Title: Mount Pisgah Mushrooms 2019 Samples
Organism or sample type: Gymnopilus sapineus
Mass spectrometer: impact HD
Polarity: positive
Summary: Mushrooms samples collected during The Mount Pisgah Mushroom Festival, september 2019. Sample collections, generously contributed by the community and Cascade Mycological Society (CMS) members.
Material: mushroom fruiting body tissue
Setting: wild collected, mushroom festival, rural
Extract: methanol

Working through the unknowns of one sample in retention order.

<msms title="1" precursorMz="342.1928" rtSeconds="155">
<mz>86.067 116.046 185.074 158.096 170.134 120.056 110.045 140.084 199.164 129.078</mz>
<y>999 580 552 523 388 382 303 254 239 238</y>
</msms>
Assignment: By mass alone: 120.056 C6H6N3+.

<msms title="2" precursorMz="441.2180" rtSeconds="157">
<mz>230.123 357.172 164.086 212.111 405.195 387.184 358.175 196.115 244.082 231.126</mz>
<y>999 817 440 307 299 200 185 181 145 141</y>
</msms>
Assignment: Neutral losses: 2 H2O to 405.195.

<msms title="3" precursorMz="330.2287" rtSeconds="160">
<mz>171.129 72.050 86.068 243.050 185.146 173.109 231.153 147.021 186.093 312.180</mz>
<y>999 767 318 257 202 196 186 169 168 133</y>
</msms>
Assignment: Best ion formula, uncertain: C17H32NO5+. A better scan would help confirm this. Some main peaks are unassigned, so the spectrum may be mixed.

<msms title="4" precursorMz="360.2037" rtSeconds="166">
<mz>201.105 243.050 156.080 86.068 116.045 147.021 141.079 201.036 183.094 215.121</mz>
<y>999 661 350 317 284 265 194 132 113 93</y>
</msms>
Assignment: By mass alone: 156.080 C11H10N+.

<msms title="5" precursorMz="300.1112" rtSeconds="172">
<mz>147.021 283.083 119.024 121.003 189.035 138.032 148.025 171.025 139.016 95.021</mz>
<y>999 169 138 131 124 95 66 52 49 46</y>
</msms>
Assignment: Neutral losses: NH3 to 283.083. Ranked ion formulas (unconfirmed): C12H19N3O4P+ (69% of fragment height); C13H19ClN3O3+ (62% of fragment height).

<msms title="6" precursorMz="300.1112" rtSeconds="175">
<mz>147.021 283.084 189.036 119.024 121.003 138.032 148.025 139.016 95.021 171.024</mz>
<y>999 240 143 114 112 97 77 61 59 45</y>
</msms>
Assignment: Neutral losses: NH3 to 283.084. Ranked ion formulas (unconfirmed): C17H15N3NaO+ (65% of fragment height).

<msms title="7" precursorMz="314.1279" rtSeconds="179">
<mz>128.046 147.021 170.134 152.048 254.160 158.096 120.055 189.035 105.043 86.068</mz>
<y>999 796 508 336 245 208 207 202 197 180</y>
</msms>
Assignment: By mass alone: 158.096 C11H12N+, 120.055 C6H6N3+.

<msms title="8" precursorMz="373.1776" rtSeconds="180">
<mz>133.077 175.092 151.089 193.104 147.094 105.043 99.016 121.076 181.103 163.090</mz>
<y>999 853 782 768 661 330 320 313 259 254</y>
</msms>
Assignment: By mass alone: 121.076 C7H9N2+.

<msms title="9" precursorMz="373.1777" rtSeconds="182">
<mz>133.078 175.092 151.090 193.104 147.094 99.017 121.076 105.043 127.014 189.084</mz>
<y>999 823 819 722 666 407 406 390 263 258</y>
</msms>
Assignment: By mass alone: 121.076 C7H9N2+.

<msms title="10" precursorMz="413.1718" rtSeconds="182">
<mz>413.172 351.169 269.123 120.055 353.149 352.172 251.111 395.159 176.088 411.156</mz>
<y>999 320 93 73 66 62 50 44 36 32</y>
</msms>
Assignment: Best ion formula, uncertain: C22H25N2O6+. Estimated probability 0.84.
Peak formulas, by exact mass: 351.169 C21H23N2O3+ (CH2O3 lost); 353.149 C20H21N2O4+ (C2H4O2 lost); 395.159 C22H23N2O5+ (H2O lost); 413.172 C22H25N2O6+ precursor

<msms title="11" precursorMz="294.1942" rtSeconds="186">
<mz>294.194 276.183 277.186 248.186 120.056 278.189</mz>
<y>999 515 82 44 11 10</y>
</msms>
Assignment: Neutral losses: H2O to 276.183.

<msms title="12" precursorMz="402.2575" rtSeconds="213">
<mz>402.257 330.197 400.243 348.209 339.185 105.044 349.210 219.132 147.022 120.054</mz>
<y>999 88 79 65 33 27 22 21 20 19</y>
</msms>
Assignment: No confident match or formula.

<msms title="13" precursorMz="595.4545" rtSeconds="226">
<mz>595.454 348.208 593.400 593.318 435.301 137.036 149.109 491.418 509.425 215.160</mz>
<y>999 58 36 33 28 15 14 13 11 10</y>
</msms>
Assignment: Unknown.

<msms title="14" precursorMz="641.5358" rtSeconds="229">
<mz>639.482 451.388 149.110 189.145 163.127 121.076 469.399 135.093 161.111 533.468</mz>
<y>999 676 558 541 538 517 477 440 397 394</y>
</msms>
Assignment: By mass alone: 121.076 C7H9N2+.

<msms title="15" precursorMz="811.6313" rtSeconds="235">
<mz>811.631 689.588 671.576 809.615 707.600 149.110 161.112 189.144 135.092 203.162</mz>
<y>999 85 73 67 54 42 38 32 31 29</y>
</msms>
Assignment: Unassigned.

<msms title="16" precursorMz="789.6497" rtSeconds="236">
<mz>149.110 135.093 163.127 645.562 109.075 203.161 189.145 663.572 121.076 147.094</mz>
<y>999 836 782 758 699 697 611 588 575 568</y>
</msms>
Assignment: By mass alone: 121.076 C7H9N2+.

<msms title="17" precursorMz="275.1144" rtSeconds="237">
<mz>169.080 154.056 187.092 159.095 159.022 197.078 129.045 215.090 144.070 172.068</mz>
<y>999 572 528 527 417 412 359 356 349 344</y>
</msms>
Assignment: Unknown.

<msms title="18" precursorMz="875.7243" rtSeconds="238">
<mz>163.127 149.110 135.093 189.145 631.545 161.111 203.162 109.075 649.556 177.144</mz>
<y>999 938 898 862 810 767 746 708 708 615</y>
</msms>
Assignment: No annotation.

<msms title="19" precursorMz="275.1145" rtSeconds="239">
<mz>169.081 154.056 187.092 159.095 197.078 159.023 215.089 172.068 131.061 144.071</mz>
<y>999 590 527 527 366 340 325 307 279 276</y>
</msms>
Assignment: By mass alone: 131.061 C8H7N2+.

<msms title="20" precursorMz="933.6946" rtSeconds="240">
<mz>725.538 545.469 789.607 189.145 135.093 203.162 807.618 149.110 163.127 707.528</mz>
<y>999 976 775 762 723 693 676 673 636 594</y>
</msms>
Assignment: No confident match or formula.

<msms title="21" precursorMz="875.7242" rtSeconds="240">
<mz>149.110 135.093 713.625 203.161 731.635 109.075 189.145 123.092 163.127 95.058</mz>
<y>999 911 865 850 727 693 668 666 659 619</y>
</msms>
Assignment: By mass alone: 123.092 C7H11N2+.

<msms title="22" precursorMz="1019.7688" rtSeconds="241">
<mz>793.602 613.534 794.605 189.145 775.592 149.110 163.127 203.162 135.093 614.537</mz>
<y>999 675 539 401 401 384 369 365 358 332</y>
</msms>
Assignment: Unknown.

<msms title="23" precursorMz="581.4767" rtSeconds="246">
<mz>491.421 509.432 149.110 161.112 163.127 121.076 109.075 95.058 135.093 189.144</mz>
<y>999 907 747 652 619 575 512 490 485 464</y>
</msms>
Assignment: By mass alone: 121.076 C7H9N2+.

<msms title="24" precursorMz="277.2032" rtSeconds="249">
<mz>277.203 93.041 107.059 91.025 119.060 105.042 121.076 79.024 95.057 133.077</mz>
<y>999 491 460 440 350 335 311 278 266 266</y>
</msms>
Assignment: By mass alone: 121.076 C7H9N2+, 119.060 C7H7N2+.

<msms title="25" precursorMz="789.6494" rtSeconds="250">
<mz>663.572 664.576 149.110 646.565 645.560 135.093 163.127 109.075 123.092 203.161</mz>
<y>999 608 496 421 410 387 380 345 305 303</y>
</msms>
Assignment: By mass alone: 123.092 C7H11N2+, 109.075 C6H9N2+.

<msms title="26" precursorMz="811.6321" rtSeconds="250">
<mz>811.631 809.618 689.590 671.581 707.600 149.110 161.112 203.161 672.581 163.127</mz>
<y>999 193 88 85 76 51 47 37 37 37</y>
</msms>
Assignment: Unassigned.

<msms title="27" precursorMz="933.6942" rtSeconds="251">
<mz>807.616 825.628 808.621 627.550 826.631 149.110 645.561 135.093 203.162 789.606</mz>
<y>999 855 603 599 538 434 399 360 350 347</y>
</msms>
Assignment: No confident match or formula.

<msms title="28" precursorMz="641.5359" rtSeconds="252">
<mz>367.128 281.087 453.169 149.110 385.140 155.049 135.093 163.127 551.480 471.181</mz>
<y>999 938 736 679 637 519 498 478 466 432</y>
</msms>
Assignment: No annotation.

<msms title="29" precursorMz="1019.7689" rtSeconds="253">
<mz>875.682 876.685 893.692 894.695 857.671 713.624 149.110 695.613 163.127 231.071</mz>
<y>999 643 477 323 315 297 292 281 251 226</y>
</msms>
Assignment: Unknown.

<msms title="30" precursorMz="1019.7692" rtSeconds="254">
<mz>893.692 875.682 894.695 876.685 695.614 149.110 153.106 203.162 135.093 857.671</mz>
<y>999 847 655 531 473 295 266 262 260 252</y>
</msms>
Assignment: No annotation.

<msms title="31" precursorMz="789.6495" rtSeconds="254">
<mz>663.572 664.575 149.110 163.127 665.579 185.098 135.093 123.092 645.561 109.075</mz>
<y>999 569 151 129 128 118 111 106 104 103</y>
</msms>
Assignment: By mass alone: 123.092 C7H11N2+.

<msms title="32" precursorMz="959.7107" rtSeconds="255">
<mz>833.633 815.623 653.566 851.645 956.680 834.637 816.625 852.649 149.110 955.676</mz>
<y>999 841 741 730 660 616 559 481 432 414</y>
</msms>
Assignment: Not annotated.

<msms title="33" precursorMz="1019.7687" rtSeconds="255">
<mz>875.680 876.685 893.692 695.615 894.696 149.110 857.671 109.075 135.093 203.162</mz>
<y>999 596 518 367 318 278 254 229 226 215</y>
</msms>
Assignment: No confident match or formula.

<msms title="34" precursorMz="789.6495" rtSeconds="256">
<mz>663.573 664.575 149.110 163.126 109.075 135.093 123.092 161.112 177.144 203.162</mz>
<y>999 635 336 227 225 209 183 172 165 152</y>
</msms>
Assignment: By mass alone: 123.092 C7H11N2+.
